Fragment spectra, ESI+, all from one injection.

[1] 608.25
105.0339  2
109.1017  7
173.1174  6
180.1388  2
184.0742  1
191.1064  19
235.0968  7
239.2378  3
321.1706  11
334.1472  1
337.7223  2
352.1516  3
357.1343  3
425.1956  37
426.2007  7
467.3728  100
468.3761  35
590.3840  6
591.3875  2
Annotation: By mass alone: 173.1174 C9H17O3+, 109.1017 C8H13+. RT = 17.7 min

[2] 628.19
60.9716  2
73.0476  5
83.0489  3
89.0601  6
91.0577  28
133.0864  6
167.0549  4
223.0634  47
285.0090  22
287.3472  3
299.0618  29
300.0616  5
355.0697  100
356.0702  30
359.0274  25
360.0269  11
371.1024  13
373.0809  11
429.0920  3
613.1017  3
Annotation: Likely siloxane background ion. (p = 0.95). RT = 17.6 min

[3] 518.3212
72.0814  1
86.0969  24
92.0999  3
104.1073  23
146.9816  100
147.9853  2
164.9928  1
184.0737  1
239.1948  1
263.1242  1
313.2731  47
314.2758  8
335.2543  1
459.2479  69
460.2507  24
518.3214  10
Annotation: By mass alone: 104.1073 C5H14NO+, 86.0969 C5H12N+. Often a marker: 104.1073 (choline); isomers are possible. RT = 17.5 min

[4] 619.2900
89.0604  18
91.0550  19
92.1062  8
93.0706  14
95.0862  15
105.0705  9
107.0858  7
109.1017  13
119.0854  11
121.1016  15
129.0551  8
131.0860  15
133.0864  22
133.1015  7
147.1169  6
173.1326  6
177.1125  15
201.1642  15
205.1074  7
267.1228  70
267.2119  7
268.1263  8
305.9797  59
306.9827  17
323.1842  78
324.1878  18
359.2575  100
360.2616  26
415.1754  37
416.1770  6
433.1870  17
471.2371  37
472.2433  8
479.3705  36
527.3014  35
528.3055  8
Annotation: By mass alone: 173.1326 C13H17+, 147.1169 C11H15+, 133.1015 C10H13+, 133.0864 C6H13O3+, 131.0860 C10H11+, 129.0551 C6H9O3+, 121.1016 C9H13+, 119.0854 C9H11+, 109.1017 C8H13+, 107.0858 C8H11+, 105.0705 C8H9+, 95.0862 C7H11+, 93.0706 C7H9+, 91.0550 C7H7+, 89.0604 C4H9O2+. Often a marker: 133.0864 (polyethylene glycol unit), 91.0550 (benzyl or tropylium), 89.0604 (polyethylene glycol unit); isomers are possible. RT = 17.5 min

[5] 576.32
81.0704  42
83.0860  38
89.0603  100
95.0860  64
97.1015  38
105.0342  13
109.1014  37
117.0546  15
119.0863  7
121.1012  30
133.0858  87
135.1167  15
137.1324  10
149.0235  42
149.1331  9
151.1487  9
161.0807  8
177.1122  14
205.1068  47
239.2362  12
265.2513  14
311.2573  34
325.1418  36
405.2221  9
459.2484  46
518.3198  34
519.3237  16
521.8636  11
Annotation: By mass alone: 151.1487 C11H19+, 149.1331 C11H17+, 137.1324 C10H17+, 135.1167 C10H15+, 133.0858 C6H13O3+, 121.1012 C9H13+, 119.0863 C9H11+, 117.0546 C5H9O3+, 109.1014 C8H13+, 97.1015 C7H13+, 95.0860 C7H11+, 89.0603 C4H9O2+, 83.0860 C6H11+, 81.0704 C6H9+. Often a marker: 133.0858 (polyethylene glycol unit), 89.0603 (polyethylene glycol unit); isomers are possible. RT = 17.5 min

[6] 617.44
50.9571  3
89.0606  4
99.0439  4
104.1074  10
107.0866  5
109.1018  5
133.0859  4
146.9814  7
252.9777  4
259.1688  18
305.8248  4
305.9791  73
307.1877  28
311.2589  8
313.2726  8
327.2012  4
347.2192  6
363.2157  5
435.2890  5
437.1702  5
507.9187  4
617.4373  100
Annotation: By mass alone: 133.0859 C6H13O3+, 109.1018 C8H13+, 104.1074 C5H14NO+, 99.0439 C5H7O2+. RT = 17.6 min

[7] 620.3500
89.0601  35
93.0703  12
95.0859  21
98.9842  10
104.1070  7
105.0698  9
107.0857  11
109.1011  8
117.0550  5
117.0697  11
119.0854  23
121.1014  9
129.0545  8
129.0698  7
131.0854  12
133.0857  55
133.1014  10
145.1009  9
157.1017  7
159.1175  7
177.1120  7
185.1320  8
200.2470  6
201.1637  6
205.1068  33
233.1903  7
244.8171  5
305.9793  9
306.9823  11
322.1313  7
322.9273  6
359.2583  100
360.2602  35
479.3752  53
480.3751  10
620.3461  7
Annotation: By mass alone: 159.1175 C12H15+, 157.1017 C12H13+, 133.1014 C10H13+, 131.0854 C10H11+, 129.0698 C10H9+, 129.0545 C6H9O3+, 121.1014 C9H13+, 119.0854 C9H11+, 117.0697 C9H9+, 117.0550 C5H9O3+, 109.1011 C8H13+, 107.0857 C8H11+, 105.0698 C8H9+, 104.1070 C5H14NO+, 95.0859 C7H11+, 93.0703 C7H9+, 89.0601 C4H9O2+. Often a marker: 89.0601 (polyethylene glycol unit); isomers are possible. RT = 17.6 min

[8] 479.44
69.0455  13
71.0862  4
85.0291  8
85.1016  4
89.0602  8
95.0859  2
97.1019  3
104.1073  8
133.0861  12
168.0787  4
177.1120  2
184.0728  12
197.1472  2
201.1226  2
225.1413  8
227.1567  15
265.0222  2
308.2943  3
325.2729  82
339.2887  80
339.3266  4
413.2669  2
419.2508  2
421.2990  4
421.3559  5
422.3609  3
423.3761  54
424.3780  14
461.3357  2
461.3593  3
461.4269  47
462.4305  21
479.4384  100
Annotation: By mass alone: 133.0861 C6H13O3+, 104.1073 C5H14NO+, 89.0602 C4H9O2+, 85.1016 C6H13+, 85.0291 C4H5O2+, 69.0455 C3H5N2+. RT = 17.5 min

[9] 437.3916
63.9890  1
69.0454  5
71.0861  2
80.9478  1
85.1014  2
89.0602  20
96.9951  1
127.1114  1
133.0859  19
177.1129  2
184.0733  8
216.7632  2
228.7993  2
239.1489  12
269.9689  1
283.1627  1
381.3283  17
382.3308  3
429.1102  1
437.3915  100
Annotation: By mass alone: 133.0859 C6H13O3+, 89.0602 C4H9O2+, 85.1014 C6H13+, 71.0861 C5H11+, 69.0454 C3H5N2+. Often a marker: 133.0859 (polyethylene glycol unit), 89.0602 (polyethylene glycol unit); isomers are possible. RT = 17.6 min

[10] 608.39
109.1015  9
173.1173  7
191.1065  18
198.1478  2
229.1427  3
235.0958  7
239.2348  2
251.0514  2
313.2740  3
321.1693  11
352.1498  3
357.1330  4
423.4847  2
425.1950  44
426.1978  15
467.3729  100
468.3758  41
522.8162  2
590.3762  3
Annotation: By mass alone: 173.1173 C9H17O3+, 109.1015 C8H13+. RT = 17.7 min

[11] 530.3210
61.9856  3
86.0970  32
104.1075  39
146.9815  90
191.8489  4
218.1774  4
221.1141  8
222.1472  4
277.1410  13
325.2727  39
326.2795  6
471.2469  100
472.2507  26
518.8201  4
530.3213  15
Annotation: By mass alone: 104.1075 C5H14NO+, 86.0970 C5H12N+. Often a marker: 104.1075 (choline), 86.0970 (leucine or isoleucine immonium); isomers are possible. RT = 17.7 min

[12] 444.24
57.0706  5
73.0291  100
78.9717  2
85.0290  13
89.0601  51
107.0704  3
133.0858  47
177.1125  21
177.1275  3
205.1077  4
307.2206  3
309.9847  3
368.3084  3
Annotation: By mass alone: 133.0858 C6H13O3+, 89.0601 C4H9O2+, 85.0290 C4H5O2+, 73.0291 C3H5O2+. Often a marker: 133.0858 (polyethylene glycol unit), 89.0601 (polyethylene glycol unit); isomers are possible. RT = 17.6 min

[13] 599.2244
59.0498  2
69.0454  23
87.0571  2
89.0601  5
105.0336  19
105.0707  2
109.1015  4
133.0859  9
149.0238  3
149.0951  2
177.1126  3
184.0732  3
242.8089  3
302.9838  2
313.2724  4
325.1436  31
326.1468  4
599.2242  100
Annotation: By mass alone: 133.0859 C6H13O3+, 109.1015 C8H13+, 105.0707 C8H9+, 89.0601 C4H9O2+, 69.0454 C3H5N2+, 59.0498 C3H7O+. Often a marker: 133.0859 (polyethylene glycol unit), 89.0601 (polyethylene glycol unit); isomers are possible. RT = 17.6 min

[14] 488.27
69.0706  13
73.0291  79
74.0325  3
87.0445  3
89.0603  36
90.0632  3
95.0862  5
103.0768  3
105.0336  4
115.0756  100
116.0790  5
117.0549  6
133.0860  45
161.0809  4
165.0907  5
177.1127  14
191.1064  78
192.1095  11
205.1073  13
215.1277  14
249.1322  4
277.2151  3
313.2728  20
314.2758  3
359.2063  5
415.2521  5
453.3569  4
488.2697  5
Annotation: By mass alone: 133.0860 C6H13O3+, 117.0549 C5H9O3+, 115.0756 C6H11O2+, 89.0603 C4H9O2+, 73.0291 C3H5O2+, 69.0706 C5H9+. Often a marker: 133.0860 (polyethylene glycol unit), 89.0603 (polyethylene glycol unit); isomers are possible. RT = 17.6 min

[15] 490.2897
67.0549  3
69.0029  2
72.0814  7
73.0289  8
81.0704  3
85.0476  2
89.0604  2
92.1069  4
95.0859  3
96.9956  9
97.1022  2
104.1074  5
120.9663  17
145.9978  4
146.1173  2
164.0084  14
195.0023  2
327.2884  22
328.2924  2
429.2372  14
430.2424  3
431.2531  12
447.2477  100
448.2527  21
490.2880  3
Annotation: By mass alone: 73.0289 C3H5O2+, 72.0814 C4H10N+. RT = 17.7 min

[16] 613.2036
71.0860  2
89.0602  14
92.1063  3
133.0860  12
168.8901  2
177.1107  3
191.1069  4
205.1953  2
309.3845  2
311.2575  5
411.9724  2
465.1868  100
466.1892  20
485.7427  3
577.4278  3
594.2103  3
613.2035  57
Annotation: By mass alone: 133.0860 C6H13O3+, 89.0602 C4H9O2+. RT = 17.6 min

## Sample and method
Organism: Theonella swinhoei
Mass spectrometer: Q Exactive
Preparation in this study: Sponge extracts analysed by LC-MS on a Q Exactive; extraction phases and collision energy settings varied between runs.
Material: sponge tissue
Dataset: Theonella swinhoei (white chemotype)
